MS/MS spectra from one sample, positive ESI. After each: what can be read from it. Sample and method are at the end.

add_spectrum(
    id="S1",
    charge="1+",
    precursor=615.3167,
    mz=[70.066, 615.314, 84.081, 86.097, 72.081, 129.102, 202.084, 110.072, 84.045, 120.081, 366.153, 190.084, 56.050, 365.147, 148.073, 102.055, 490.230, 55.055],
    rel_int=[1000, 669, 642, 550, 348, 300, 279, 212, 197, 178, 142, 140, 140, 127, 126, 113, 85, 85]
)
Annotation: Best ion formula, uncertain: C33H44N4NaO6+. Class: Tetrapyrroles and derivatives. Another ion of the same compound would help confirm this. RT 2.5 min.
Assigned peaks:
- 55.055 = C4H7+
- 56.050 = C3H6N+
- 70.066 = C4H8N+
- 72.081 = C4H10N+
- 84.045 = C4H6NO+
- 84.081 = C5H10N+
- 86.097 = C5H12N+
- 102.055 = C4H8NO2+
- 110.072 = C5H8N3+
- 120.081 = C8H10N+
- 129.102 = C6H13N2O+
- 148.073 = C7H11NNaO+
- 490.230 = C26H33N3NaO5+
- 615.314 = precursor

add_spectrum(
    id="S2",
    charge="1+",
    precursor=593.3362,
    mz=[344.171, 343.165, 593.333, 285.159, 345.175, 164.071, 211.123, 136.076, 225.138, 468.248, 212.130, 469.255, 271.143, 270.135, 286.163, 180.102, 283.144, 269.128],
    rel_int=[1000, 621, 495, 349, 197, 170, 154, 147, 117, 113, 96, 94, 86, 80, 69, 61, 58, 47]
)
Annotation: C33H45N4O6+; most likely C33H44N4O6 as [M+H]+. No structure assigned. Class: Tetrapyrroles and derivatives. RT 2.5 min.
Assigned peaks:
- 136.076 = C8H10NO+
- 164.071 = C9H10NO2+
- 180.102 = C10H14NO2+
- 211.123 = C14H15N2+
- 225.138 = C15H17N2+
- 269.128 = C16H17N2O2+
- 270.135 = C13H20NO5+
- 283.144 = C17H19N2O2+
- 285.159 = C17H21N2O2+
- 343.165 = C19H23N2O4+
- 344.171 = C14H24N4O6+•
- 468.248 = C26H34N3O5+
- 593.333 = precursor
Ranked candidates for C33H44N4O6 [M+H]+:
- CCC1=C(C)C(=O)NC1CC1=NC(=Cc2[nH]c(CC3NC(=O)C(CC)C3C)c(C)c2CCC(=O)O)C(CCC(=O)O)=C1C (in silico): 0.12
- CCC=C(C)C(Cc1[nH]c(C=C2N=C(CC3NC(=O)C(C)=C3CC)C(C)=C2CCC(=O)O)c(CCC(=O)O)c1C)NC=O: 0.04
- none of these: 0.84

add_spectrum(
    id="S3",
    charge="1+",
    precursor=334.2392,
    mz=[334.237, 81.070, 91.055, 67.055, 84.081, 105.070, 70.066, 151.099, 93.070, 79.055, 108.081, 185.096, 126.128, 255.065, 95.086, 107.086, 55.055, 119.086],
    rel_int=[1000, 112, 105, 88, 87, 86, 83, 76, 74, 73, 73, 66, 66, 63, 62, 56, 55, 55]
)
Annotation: Best ion formula, uncertain: C20H32NO3+. RT 2.5 min.
Assigned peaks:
- 55.055 = C4H7+
- 67.055 = C5H7+
- 70.066 = C4H8N+
- 79.055 = C6H7+
- 81.070 = C6H9+
- 84.081 = C5H10N+
- 91.055 = C7H7+
- 93.070 = C7H9+
- 95.086 = C7H11+
- 105.070 = C8H9+
- 107.086 = C8H11+
- 108.081 = C7H10N+
- 119.086 = C9H11+
- 126.128 = C8H16N+
- 151.099 = C9H13NO+•
- 334.237 = precursor

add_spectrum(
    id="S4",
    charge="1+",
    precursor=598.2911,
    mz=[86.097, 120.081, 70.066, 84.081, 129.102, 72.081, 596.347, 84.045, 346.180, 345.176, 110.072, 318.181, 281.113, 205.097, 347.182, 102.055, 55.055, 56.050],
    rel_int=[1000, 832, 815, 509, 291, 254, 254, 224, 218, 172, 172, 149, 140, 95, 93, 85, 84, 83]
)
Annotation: Best ion formula, uncertain: C33H41N3NaO6+. Another ion of the same compound would help confirm this. RT 2.5 min.
Assigned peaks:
- 55.055 = C4H7+
- 56.050 = C3H6N+
- 70.066 = C4H8N+
- 72.081 = C4H10N+
- 84.045 = C4H6NO+
- 84.081 = C5H10N+
- 86.097 = C5H12N+
- 102.055 = C4H8NO2+
- 110.072 = C5H8N3+
- 120.081 = C8H10N+
- 129.102 = C6H13N2O+
- 205.097 = C11H13N2O2+

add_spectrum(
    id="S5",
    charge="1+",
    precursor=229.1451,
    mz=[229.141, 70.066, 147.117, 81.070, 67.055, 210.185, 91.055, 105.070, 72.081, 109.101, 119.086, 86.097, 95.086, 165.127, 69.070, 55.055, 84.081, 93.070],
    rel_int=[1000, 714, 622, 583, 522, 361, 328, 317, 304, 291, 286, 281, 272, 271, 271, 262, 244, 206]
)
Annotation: Formula candidates: C13H17N4+ 0.86. Top candidate: [M+H]+ of C13H16N4. If C13H17N4+: peaks explained: 147.117 C11H15+, 119.086 C9H11+, 109.101 C8H13+, 105.070 C8H9+, 95.086 C7H11+, 93.070 C7H9+, 91.055 C7H7+, 86.097 C5H12N+, 84.081 C5H10N+, 81.070 C6H9+, 72.081 C4H10N+, 70.066 C4H8N+, 69.070 C5H9+, 67.055 C5H7+, 55.055 C4H7+. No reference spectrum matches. RT 2.4 min.

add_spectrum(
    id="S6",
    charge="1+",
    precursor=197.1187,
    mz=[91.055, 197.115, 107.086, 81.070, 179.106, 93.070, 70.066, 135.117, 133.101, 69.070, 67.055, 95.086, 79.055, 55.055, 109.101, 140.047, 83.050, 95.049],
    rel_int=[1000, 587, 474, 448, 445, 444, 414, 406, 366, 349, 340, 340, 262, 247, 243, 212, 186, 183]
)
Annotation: By mass alone: 135.117 C10H15+, 133.101 C10H13+, 109.101 C8H13+, 107.086 C8H11+, 95.086 C7H11+, 95.049 C6H7O+, 93.070 C7H9+, 91.055 C7H7+, 83.050 C5H7O+, 81.070 C6H9+, 79.055 C6H7+, 69.070 C5H9+, 67.055 C5H7+, 55.055 C4H7+. No formula scored well. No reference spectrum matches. RT 2.4 min.

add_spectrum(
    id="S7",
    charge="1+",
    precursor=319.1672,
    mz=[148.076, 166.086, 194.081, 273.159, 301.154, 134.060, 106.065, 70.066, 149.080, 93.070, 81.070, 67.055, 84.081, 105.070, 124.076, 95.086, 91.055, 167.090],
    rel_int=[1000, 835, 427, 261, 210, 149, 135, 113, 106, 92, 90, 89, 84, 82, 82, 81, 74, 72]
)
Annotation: C17H23N2O4+; most likely C17H22N2O4 as [M+H]+. No structure assigned. RT 2.4 min.
Assigned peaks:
- 67.055 = C5H7+
- 70.066 = C4H8N+
- 81.070 = C6H9+
- 84.081 = C5H10N+
- 91.055 = C7H7+
- 93.070 = C7H9+
- 95.086 = C7H11+
- 105.070 = C8H9+
- 106.065 = C7H8N+
- 124.076 = C7H10NO+
- 134.060 = C8H8NO+
- 148.076 = C9H10NO+
- 166.086 = C9H12NO2+
- 194.081 = C10H12NO3+
- 273.159 = C16H21N2O2+
- 301.154 = C17H21N2O3+

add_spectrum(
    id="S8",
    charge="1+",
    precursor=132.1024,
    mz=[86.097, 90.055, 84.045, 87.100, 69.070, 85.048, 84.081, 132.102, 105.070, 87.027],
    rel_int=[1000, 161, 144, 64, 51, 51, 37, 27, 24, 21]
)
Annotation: [M+H]+ of C6H13NO2; a weak lead is Leucine, CC(C)CC(N)C(=O)O or something close to it. RT 2.5 min.
Assigned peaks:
- 69.070 = C5H9+
- 84.045 = C4H6NO+
- 86.097 = C5H12N+
- 90.055 = C3H8NO2+
- 132.102 = precursor
Ranked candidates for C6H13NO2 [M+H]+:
- Leucine, CC(C)CC(N)C(=O)O: 0.65
- Isoleucine, CCC(C)C(N)C(=O)O: 0.05
- none of these: 0.30

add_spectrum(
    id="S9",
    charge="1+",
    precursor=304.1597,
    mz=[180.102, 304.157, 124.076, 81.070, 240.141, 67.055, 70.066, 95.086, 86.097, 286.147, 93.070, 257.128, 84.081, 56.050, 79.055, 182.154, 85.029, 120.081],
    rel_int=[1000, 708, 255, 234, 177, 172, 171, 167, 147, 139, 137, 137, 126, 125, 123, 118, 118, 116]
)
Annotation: By mass alone: 120.081 C8H10N+, 95.086 C7H11+, 93.070 C7H9+, 86.097 C5H12N+, 85.029 C4H5O2+, 84.081 C5H10N+, 81.070 C6H9+, 79.055 C6H7+, 70.066 C4H8N+, 67.055 C5H7+, 56.050 C3H6N+. No formula scored well. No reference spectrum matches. RT 2.4 min.

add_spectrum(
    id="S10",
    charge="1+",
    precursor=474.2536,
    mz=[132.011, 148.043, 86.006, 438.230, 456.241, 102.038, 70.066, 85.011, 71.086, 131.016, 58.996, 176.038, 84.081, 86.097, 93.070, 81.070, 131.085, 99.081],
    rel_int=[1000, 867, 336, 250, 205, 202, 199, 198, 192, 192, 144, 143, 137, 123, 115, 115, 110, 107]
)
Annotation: C23H40NO7S+; most likely C23H39NO7S as [M+H]+. No structure assigned. Class: Carboxylic acids and derivatives. RT 2.5 min.
Assigned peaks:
- 58.996 = C2H3S+
- 70.066 = C4H8N+
- 71.086 = C5H11+
- 81.070 = C6H9+
- 84.081 = C5H10N+
- 85.011 = C4H5S+
- 86.006 = C3H4NS+
- 86.097 = C5H12N+
- 93.070 = C7H9+
- 99.081 = C6H11O+
- 102.038 = C4H8NS+
- 131.016 = C5H7O2S+
- 131.085 = C10H11+
- 132.011 = C4H6NO2S+
- 148.043 = C5H10NO2S+
- 176.038 = C6H10NO3S+
- 438.230 = C23H36NO5S+
- 456.241 = C23H38NO6S+

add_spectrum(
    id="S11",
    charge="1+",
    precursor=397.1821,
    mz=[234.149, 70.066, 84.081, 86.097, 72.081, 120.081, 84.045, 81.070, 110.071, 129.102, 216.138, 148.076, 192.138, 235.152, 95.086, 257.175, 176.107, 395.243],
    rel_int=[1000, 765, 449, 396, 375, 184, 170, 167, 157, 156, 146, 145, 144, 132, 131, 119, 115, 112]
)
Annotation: By mass alone: 120.081 C8H10N+, 110.071 C5H8N3+, 95.086 C7H11+, 86.097 C5H12N+, 84.081 C5H10N+, 84.045 C4H6NO+, 81.070 C6H9+, 72.081 C4H10N+, 70.066 C4H8N+. Formula candidates: C15H29N2O10+ 0.43. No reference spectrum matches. RT 2.4 min.

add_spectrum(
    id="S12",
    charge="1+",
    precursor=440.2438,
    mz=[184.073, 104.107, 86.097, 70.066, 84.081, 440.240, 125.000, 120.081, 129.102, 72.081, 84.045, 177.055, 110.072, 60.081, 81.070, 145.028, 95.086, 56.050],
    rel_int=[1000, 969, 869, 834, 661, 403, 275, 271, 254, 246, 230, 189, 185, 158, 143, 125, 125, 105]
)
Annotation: Tentatively the lipid PC 11:0 (C19H38NO8P, [M+H]+). A better scan would help confirm this. RT 2.5 min.
Assigned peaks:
- 56.050 = C3H6N+
- 60.081 = C3H10N+
- 70.066 = C4H8N+
- 72.081 = C4H10N+
- 81.070 = C6H9+
- 84.045 = C4H6NO+
- 84.081 = C5H10N+
- 86.097 = C5H12N+
- 95.086 = C7H11+
- 104.107 = C5H14NO+
- 120.081 = C8H10N+
- 125.000 = C2H6O4P+
- 145.028 = C9H5O2+
- 177.055 = C10H9O3+
- 184.073 = C5H15NO4P+
- 440.240 = precursor

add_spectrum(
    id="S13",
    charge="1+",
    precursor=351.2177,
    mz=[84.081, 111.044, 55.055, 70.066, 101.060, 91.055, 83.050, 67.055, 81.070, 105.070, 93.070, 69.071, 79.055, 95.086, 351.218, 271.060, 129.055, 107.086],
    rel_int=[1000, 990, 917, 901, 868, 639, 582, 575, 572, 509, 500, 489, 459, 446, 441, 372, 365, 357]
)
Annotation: By mass alone: 107.086 C8H11+, 105.070 C8H9+, 101.060 C5H9O2+, 95.086 C7H11+, 93.070 C7H9+, 91.055 C7H7+, 84.081 C5H10N+, 83.050 C5H7O+, 81.070 C6H9+, 79.055 C6H7+, 70.066 C4H8N+, 69.071 C5H9+, 67.055 C5H7+, 55.055 C4H7+. No formula scored well. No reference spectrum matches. RT 2.5 min.

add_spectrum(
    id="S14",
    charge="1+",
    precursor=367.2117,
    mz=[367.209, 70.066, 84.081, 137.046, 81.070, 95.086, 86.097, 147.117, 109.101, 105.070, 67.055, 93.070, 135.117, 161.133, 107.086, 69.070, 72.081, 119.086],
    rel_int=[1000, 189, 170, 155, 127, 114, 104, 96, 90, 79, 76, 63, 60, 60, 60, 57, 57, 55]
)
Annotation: By mass alone: 161.133 C12H17+, 147.117 C11H15+, 135.117 C10H15+, 119.086 C9H11+, 109.101 C8H13+, 107.086 C8H11+, 105.070 C8H9+, 95.086 C7H11+, 93.070 C7H9+, 86.097 C5H12N+, 84.081 C5H10N+, 81.070 C6H9+, 72.081 C4H10N+, 70.066 C4H8N+, 69.070 C5H9+, 67.055 C5H7+. Formula candidates: C21H27N4O2+ 0.31. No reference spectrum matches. RT 2.4 min.

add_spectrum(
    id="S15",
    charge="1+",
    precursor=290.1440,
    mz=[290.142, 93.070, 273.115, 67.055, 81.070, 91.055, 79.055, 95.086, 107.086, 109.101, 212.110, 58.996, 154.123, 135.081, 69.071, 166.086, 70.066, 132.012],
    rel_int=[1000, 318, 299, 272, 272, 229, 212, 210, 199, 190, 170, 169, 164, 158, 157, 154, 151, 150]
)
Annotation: Best ion formula, uncertain: C13H24NO4S+. RT 2.4 min.
Assigned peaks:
- 58.996 = C2H3S+
- 67.055 = C5H7+
- 69.071 = C5H9+
- 70.066 = C4H8N+
- 79.055 = C6H7+
- 81.070 = C6H9+
- 91.055 = C7H7+
- 93.070 = C7H9+
- 95.086 = C7H11+
- 107.086 = C8H11+
- 109.101 = C8H13+
- 132.012 = C4H6NO2S+
- 135.081 = C9H11O+
- 154.123 = C9H16NO+
- 166.086 = C9H12NO2+
- 212.110 = C11H18NOS+
- 273.115 = C13H21O4S+
- 290.142 = precursor

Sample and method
Organism: Mus musculus
MS platform: Q Exactive Plus
Preparation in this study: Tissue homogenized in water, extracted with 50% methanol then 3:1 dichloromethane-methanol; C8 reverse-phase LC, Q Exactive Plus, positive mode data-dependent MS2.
Treatment: carnitine
Health: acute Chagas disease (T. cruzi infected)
Time: 10 days of treatment
Material: large intestine tissue
Intestine segment position: A
Title: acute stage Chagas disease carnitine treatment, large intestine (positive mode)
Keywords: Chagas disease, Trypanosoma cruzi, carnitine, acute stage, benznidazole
